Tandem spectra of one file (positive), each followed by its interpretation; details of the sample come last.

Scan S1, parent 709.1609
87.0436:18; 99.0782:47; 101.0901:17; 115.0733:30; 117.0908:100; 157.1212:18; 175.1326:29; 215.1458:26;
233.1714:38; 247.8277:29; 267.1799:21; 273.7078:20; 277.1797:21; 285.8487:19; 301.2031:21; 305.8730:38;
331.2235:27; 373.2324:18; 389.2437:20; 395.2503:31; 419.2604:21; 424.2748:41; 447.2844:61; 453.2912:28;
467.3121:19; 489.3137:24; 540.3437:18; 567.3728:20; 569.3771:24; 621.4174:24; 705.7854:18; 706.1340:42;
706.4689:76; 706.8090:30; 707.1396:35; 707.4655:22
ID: Fragments with one fitting formula: 117.0908 C6H13O2+, 87.0436 C4H7O2+. RT 9.5 min.

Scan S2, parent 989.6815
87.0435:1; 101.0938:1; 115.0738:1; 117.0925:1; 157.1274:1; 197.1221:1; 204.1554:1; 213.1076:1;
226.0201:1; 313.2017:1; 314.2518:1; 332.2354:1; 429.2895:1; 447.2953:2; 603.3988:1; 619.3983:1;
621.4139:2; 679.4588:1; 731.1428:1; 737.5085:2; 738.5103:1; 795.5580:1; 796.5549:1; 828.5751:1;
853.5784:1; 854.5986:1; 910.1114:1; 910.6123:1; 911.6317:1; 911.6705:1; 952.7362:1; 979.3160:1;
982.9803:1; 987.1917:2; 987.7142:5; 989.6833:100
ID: Precursor loses C6H6 to 911.6317. Fragments with one fitting formula: 87.0435 C4H7O2+. RT 9.6 min.

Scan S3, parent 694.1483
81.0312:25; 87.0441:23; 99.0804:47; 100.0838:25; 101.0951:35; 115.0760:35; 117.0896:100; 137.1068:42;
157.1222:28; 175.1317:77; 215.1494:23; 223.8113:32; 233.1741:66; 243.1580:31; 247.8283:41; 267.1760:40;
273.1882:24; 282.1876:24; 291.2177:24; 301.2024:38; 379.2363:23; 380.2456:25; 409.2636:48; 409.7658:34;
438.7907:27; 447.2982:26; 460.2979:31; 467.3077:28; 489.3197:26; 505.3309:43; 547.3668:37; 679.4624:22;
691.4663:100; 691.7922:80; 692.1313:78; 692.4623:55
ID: Fragments with one fitting formula: 157.1222 C9H17O2+, 137.1068 C8H13N2+, 99.0804 C6H11O+, 87.0441 C4H7O2+. RT 9.6 min.

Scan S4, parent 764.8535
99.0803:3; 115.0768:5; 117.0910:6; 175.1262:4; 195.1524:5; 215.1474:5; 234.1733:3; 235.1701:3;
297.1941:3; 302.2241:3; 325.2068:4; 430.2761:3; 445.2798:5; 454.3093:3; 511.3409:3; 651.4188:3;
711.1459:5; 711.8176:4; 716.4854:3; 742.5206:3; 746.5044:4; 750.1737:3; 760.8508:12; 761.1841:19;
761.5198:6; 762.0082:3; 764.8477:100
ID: Fragments with one fitting formula: 117.0910 C6H13O2+, 99.0803 C6H11O+. RT 9.6 min.

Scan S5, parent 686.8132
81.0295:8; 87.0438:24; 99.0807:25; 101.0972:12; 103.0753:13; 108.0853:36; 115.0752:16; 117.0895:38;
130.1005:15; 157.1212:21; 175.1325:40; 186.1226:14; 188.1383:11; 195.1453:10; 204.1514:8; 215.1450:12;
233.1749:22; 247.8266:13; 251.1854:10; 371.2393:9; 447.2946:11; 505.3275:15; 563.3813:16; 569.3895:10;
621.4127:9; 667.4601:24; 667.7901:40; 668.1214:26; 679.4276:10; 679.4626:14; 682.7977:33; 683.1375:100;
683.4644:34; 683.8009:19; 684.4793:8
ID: Fragments with one fitting formula: 115.0752 C6H11O2+, 103.0753 C5H11O2+, 99.0807 C6H11O+, 87.0438 C4H7O2+. RT 9.6 min.

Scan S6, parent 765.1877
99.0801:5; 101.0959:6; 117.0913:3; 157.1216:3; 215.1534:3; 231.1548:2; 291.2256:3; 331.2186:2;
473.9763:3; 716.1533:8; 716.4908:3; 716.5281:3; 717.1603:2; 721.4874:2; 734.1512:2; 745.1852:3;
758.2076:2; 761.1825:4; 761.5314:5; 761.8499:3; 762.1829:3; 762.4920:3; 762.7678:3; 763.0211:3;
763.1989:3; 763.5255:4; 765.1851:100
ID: Best ion formula, uncertain: C32H38NaO20+. This scan alone may not settle the call. RT 9.6 min.

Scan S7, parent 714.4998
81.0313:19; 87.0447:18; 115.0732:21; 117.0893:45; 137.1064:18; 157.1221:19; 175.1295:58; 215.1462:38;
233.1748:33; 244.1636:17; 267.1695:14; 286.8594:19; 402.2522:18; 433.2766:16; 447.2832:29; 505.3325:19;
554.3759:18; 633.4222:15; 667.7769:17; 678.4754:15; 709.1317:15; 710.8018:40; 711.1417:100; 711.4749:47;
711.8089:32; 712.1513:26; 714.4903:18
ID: Precursor loses 2 H2O to 678.4754. Fragments with one fitting formula: 157.1221 C9H17O2+, 137.1064 C8H13N2+. RT 9.6 min.

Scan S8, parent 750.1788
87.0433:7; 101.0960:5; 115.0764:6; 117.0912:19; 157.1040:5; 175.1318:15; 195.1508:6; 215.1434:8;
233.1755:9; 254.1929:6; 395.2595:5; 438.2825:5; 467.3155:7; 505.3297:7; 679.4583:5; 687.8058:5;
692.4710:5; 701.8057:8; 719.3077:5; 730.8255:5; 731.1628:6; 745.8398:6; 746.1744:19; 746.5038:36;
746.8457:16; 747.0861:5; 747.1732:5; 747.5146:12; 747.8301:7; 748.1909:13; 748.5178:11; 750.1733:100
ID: Fragments with one fitting formula: 117.0912 C6H13O2+, 101.0960 C6H13O+, 87.0433 C4H7O2+. RT 9.6 min.

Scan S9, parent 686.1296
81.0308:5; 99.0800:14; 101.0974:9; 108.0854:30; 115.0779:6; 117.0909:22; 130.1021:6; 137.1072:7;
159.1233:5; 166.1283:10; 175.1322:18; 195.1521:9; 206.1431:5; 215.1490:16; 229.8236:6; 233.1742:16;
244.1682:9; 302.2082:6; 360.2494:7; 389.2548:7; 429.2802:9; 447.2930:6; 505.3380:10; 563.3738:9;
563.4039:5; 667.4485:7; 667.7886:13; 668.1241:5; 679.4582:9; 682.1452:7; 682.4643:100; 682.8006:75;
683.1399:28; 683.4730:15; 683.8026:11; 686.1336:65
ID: Fragments with one fitting formula: 159.1233 C6H15N4O+, 137.1072 C8H13N2+, 117.0909 C6H13O2+. RT 9.6 min.

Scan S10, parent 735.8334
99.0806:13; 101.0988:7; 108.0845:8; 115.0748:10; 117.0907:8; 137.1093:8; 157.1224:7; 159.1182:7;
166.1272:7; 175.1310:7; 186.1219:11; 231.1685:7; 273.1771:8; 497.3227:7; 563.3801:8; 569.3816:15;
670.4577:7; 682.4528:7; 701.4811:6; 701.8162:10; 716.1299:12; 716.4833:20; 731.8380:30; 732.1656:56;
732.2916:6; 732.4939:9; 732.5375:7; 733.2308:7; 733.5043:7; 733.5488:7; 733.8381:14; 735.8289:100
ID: Fragments with one fitting formula: 157.1224 C9H17O2+, 117.0907 C6H13O2+, 99.0806 C6H11O+. RT 9.7 min.

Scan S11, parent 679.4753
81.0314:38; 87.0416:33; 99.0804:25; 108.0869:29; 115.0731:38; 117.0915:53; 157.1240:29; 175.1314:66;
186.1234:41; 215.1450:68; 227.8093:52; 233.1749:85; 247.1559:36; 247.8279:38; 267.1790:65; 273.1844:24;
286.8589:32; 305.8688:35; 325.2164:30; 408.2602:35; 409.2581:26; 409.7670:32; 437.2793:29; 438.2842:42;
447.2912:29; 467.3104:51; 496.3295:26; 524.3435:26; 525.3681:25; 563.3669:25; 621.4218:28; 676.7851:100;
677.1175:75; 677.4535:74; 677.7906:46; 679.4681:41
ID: Fragments with one fitting formula: 117.0915 C6H13O2+, 99.0804 C6H11O+. RT 9.7 min.

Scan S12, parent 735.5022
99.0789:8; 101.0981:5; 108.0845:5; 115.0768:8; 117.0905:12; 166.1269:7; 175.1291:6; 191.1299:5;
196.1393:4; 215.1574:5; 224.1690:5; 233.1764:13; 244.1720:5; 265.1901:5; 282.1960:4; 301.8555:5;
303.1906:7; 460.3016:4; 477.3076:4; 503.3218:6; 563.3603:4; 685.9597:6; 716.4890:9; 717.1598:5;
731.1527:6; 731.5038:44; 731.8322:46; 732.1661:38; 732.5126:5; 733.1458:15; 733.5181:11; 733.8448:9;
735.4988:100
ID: Best ion formula, uncertain: C42H71O10+. This scan alone may not settle the call. RT 9.7 min.

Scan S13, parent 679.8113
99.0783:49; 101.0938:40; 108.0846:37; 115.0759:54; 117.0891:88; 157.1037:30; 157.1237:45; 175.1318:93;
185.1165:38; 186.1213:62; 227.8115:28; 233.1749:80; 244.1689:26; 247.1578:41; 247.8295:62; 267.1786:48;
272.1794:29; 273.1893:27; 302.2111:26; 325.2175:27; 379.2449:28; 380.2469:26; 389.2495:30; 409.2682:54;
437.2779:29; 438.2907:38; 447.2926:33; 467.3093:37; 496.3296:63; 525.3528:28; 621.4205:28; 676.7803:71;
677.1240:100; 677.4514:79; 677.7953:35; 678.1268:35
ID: Fragments with one fitting formula: 115.0759 C6H11O2+. RT 9.7 min.

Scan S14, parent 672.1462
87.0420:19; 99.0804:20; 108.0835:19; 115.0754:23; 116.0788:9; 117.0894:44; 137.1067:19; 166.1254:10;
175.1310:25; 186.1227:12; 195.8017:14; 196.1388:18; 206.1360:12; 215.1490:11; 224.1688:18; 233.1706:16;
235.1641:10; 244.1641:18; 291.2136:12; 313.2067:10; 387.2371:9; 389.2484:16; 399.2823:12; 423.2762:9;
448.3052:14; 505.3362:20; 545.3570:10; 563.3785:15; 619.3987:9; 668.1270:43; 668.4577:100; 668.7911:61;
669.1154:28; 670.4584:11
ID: Fragments with one fitting formula: 137.1067 C8H13N2+, 115.0754 C6H11O2+, 99.0804 C6H11O+. RT 9.7 min.

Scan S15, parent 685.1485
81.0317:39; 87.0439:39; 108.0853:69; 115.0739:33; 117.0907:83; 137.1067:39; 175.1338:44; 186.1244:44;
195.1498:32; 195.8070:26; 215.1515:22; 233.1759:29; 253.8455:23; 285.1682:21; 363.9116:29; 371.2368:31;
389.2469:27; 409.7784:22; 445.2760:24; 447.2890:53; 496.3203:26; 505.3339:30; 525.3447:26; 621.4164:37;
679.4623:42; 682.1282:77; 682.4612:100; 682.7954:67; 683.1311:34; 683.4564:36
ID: Fragments with one fitting formula: 137.1067 C8H13N2+, 117.0907 C6H13O2+, 87.0439 C4H7O2+. RT 9.7 min.
